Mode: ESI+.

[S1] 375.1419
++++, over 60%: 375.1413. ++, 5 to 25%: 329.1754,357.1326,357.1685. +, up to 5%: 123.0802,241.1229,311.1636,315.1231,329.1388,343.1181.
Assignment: Ion formula probably C18H24NaO7+. Another ion of the same compound would help confirm this. Retention time: 6.3 min.

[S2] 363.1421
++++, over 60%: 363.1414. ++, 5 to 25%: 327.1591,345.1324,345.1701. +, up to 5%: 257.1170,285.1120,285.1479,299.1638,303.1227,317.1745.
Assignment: Precursor loses H2O to 345.1324. No formula scored well. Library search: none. Retention time: 6.3 min.

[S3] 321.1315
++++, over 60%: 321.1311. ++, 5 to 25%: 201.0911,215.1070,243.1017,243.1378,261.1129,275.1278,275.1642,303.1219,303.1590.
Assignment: Precursor loses H2O to 303.1219. No formula scored well. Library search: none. Retention time: 6.3 min.

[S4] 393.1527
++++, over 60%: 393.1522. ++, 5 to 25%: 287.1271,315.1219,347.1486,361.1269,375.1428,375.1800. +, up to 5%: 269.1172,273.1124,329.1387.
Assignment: Ion formula probably C20H25O8+. This scan alone may not settle the call. Confidence 0.73. Retention time: 6.3 min.
Annotated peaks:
269.1172 = C17H17O3+ (loss of C3H8O5)
273.1124 = C16H17O4+ (loss of C4H8O4)
287.1271 = C17H19O4+ (loss of C3H6O4)
315.1219 = C18H19O5+ (loss of C2H6O3)
329.1387 = C19H21O5+ (loss of CH2O2 + H2O)
347.1486 = C19H23O6+ (loss of CH2O2)
375.1428 = C20H23O7+ (loss of H2O)
393.1522 = C20H25O8+ (precursor)

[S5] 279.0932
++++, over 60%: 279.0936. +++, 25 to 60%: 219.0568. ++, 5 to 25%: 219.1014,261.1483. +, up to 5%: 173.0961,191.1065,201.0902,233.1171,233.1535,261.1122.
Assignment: Composition C18H16OP+; not identified further. This scan alone may not settle the call. Retention time: 6.3 min.

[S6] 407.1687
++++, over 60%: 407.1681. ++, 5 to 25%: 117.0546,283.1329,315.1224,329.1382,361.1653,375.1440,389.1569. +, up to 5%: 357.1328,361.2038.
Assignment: Ion C21H27O8+, likely [M+H]+ of C21H26O8; structure open. This scan alone may not settle the call. Confidence 0.81. Retention time: 6.3 min.
Annotated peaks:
117.0546 = C5H9O3+
283.1329 = C18H19O3+ (loss of C3H8O5)
315.1224 = C18H19O5+ (loss of C3H8O3)
329.1382 = C19H21O5+ (loss of C2H6O3)
357.1328 = C20H21O6+ (loss of CH6O2)
361.1653 = C20H25O6+ (loss of CH2O2)
375.1440 = C20H23O7+ (loss of CH4O)
407.1681 = C21H27O8+ (precursor)

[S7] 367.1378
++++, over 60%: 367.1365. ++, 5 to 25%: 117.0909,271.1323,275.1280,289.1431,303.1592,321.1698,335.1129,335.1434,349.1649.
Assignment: Ion formula probably C18H23O8+. Confidence 0.88. Retention time: 6.4 min.
Annotated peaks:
117.0909 = C6H13O2+
271.1323 = C17H19O3+ (loss of CH4O5)
275.1280 = C16H19O4+ (loss of C2H4O4)
289.1431 = C17H21O4+ (loss of CH2O4)
335.1129 = C17H19O7+ (loss of CH4O)
367.1365 = C18H23O8+ (precursor)

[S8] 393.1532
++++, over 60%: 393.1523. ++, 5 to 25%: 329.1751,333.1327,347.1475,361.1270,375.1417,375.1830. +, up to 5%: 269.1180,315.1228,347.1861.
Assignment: Ion C20H25O8+, likely [M+H]+ of C20H24O8; structure open. This scan alone may not settle the call. Confidence 0.80. Retention time: 6.4 min.
Annotated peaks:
269.1180 = C17H17O3+ (loss of C3H8O5)
315.1228 = C18H19O5+ (loss of C2H6O3)
333.1327 = C18H21O6+ (loss of C2H4O2)
393.1523 = C20H25O8+ (precursor)

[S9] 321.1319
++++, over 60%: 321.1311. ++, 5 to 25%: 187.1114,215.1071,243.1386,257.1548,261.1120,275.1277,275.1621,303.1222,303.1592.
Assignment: Precursor loses H2O to 303.1222, CH2O2 to 275.1277, C2H4O2 to 261.1120. No formula scored well. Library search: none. Retention time: 6.4 min.

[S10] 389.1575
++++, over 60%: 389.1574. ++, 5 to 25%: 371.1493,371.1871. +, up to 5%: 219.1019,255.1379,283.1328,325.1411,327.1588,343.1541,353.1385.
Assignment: Ion formula probably C19H26NaO7+. Another ion of the same compound would help confirm this. Retention time: 6.4 min.

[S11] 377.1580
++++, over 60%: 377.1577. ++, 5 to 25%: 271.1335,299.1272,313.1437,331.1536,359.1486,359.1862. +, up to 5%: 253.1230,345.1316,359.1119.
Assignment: Ion C20H25O7+, likely [M+H]+ of C20H24O7; structure open. Confidence 0.76. Retention time: 6.4 min.
Annotated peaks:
253.1230 = C17H17O2+ (loss of C3H8O5)
271.1335 = C17H19O3+ (loss of C3H6O4)
299.1272 = C18H19O4+ (loss of C2H6O3)
313.1437 = C19H21O4+ (loss of CH2O2 + H2O)
331.1536 = C19H23O5+ (loss of CH2O2)
359.1486 = C20H23O6+ (loss of H2O)
377.1577 = C20H25O7+ (precursor)

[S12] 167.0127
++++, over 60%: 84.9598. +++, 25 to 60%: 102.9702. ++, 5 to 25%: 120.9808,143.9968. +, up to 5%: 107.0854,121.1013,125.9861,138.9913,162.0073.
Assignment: Reads as inorganic or metal-containing ion. Confidence 0.80. Retention time: 6.4 min.

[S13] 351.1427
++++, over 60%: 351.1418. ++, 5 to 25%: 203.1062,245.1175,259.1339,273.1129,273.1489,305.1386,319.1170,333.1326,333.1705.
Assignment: Ion C18H23O7+, likely [M+H]+ of C18H22O7; structure open. Confidence 0.88. Retention time: 6.4 min.
Annotated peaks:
203.1062 = C13H15O2+ (loss of C5H8O5)
245.1175 = C15H17O3+ (loss of C3H6O4)
273.1129 = C16H17O4+ (loss of C2H6O3)
273.1489 = C17H21O3+ (loss of CH2O4)
305.1386 = C17H21O5+ (loss of CH2O2)
319.1170 = C17H19O6+ (loss of CH4O)
333.1326 = C18H21O6+ (loss of H2O)
351.1418 = C18H23O7+ (precursor)

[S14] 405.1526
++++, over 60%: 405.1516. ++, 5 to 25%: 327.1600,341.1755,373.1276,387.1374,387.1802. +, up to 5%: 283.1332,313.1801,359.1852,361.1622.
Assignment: Precursor loses CH4O to 373.1276, CO2 to 361.1622. No formula scored well. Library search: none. Retention time: 6.4 min.

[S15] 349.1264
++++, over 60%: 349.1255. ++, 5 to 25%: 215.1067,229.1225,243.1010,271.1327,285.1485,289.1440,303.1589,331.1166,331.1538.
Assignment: Ion formula probably C16H22NaO7+. Another ion of the same compound would help confirm this. Confidence 0.81. Retention time: 6.4 min.
Annotated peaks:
215.1067 = C14H15O2+ (loss of C2H7NaO5)
229.1225 = C15H17O2+ (loss of CH5NaO5)
243.1010 = C15H15O3+ (loss of CH7NaO4)
349.1255 = C16H22NaO7+ (precursor)

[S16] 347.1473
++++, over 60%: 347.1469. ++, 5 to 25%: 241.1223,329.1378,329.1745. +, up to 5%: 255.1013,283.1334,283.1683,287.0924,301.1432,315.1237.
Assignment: Ion C19H23O6+, likely [M+H]+ of C19H22O6; structure open. Confidence 0.81. Retention time: 6.5 min.
Annotated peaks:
241.1223 = C16H17O2+ (loss of C3H6O4)
255.1013 = C16H15O3+ (loss of C3H8O3)
283.1334 = C18H19O3+ (loss of CH2O2 + H2O)
301.1432 = C18H21O4+ (loss of CH2O2)
329.1378 = C19H21O5+ (loss of H2O)
347.1469 = C19H23O6+ (precursor)

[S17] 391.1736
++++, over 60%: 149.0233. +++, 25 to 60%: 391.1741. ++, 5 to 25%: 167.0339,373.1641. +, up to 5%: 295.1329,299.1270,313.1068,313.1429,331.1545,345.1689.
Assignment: Ion C21H27O7+, likely [M+H]+ of C21H26O7; structure open. This scan alone may not settle the call. Confidence 0.72. Retention time: 6.5 min.
Structure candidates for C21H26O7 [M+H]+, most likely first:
Salvinorin B, COC(=O)C1CC(O)C(=O)C2C1(C)CCC1C(=O)OC(c3ccoc3)CC12C 0.15
none of these 0.85
Annotated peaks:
149.0233 = C8H5O3+
167.0339 = C8H7O4+
373.1641 = C21H25O6+ (loss of H2O)
391.1741 = C21H27O7+ (precursor)

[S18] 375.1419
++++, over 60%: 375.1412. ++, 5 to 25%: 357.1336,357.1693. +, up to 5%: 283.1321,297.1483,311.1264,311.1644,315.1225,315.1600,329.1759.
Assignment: Precursor loses CH2O2 + H2O to 311.1264. No formula scored well. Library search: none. Retention time: 6.5 min.

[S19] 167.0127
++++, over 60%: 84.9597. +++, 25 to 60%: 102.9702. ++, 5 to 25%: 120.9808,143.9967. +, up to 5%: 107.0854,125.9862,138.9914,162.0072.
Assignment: Reads as inorganic or metal-containing ion. Confidence 0.80. Retention time: 6.5 min.

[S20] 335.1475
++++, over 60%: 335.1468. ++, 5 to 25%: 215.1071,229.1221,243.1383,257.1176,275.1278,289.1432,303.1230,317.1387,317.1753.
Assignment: Precursor loses CH2O2 to 289.1432. No formula scored well. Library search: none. Retention time: 6.5 min.

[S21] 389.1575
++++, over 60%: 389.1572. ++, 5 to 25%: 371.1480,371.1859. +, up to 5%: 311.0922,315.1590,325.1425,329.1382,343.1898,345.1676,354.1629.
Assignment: Ion formula probably C19H26NaO7+. Another ion of the same compound would help confirm this. Retention time: 6.5 min.

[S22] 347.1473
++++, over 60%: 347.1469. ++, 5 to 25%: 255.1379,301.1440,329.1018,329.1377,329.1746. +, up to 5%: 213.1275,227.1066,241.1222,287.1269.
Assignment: Ion formula probably C19H23O6+. This scan alone may not settle the call. Confidence 0.90. Retention time: 6.6 min.
Annotated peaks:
213.1275 = C15H17O+ (loss of C4H6O5)
227.1066 = C15H15O2+ (loss of C4H8O4)
241.1222 = C16H17O2+ (loss of C3H6O4)
255.1379 = C17H19O2+ (loss of C2H4O4)
287.1269 = C17H19O4+ (loss of C2H4O2)
301.1440 = C18H21O4+ (loss of CH2O2)
329.1377 = C19H21O5+ (loss of H2O)
347.1469 = C19H23O6+ (precursor)

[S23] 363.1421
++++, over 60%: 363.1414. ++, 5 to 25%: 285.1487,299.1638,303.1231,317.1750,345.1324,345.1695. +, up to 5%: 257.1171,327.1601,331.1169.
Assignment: Precursor loses H2O to 345.1324, CH4O to 331.1169. No formula scored well. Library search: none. Retention time: 6.6 min.

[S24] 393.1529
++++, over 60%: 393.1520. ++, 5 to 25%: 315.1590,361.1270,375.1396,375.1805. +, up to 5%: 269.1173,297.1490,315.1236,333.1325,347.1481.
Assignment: Ion C20H25O8+, likely [M+H]+ of C20H24O8; structure open. This scan alone may not settle the call. Confidence 0.77. Retention time: 6.6 min.
Structure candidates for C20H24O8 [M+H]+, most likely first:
COC(=O)C(C)C1OC(=O)C=C2C1C(O)C1OC(=O)C3(C)CC4OC4C2(C)C13 (in silico) 0.06
COC(=O)C(C)c1oc(=O)cc2c1CC1OC(=O)C3(C)C(O)C(C)OC2(C)C13 0.06
CC1C(=O)OC2CC34C5CC(C(C)(C)C)C36C(OC(=O)C6O)OC4(C(=O)O5)C21 0.03
none of these 0.85
Annotated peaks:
269.1173 = C17H17O3+ (loss of C3H8O5)
297.1490 = C19H21O3+ (loss of CH4O5)
315.1236 = C18H19O5+ (loss of C2H6O3)
315.1590 = C19H23O4+ (loss of CH2O4)
333.1325 = C18H21O6+ (loss of C2H4O2)
347.1481 = C19H23O6+ (loss of CH2O2)
393.1520 = C20H25O8+ (precursor)

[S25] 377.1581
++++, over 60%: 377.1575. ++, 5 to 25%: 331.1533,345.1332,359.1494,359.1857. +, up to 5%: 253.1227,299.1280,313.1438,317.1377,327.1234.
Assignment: Ion formula probably C20H25O7+. This scan alone may not settle the call. Confidence 0.74. Retention time: 6.6 min.
Annotated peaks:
253.1227 = C17H17O2+ (loss of C3H8O5)
299.1280 = C18H19O4+ (loss of C2H6O3)
313.1438 = C19H21O4+ (loss of CH2O2 + H2O)
317.1377 = C18H21O5+ (loss of C2H4O2)
327.1234 = C19H19O5+ (loss of CH6O2)
331.1533 = C19H23O5+ (loss of CH2O2)
345.1332 = C19H21O6+ (loss of CH4O)
359.1494 = C20H23O6+ (loss of H2O)
377.1575 = C20H25O7+ (precursor)

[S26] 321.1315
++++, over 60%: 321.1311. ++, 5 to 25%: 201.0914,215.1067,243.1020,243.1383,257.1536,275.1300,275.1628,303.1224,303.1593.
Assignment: No formula scored well. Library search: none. Retention time: 6.6 min.

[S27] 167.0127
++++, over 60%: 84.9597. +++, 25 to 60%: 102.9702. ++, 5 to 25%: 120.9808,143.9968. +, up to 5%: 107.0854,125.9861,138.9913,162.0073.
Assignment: Reads as inorganic or metal-containing ion. Confidence 0.80. Retention time: 6.6 min.

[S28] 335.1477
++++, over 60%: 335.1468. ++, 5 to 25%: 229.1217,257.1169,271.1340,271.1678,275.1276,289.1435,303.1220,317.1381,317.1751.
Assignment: Precursor loses H2O to 317.1381, CH4O to 303.1220, CH2O2 to 289.1435, C2H4O2 to 275.1276. No formula scored well. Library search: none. Retention time: 6.6 min.

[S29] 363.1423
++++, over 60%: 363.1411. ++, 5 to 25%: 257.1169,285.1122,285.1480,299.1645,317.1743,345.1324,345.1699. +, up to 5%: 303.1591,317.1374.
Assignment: Precursor loses H2O to 345.1324, CH2O2 to 317.1374. No formula scored well. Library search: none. Retention time: 6.7 min.

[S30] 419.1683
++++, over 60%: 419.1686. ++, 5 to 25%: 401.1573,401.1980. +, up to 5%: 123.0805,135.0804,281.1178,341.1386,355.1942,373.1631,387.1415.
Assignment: Ion formula probably C22H27O8+. This scan alone may not settle the call. Confidence 0.76. Retention time: 6.7 min.
Annotated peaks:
123.0805 = C8H11O+
135.0804 = C9H11O+
281.1178 = C18H17O3+ (loss of C4H10O5)
341.1386 = C20H21O5+ (loss of C2H6O3)
419.1686 = C22H27O8+ (precursor)

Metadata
Source given for the study: environmental samples
MS platform: Q Exactive
Preparation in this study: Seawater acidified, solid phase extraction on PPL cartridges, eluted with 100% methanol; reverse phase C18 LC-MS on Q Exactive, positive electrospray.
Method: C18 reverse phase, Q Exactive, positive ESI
Extract: solid phase extraction (PPL), methanol
Material: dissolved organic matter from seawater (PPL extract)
Study: Lab ETNP 2017 and 2018
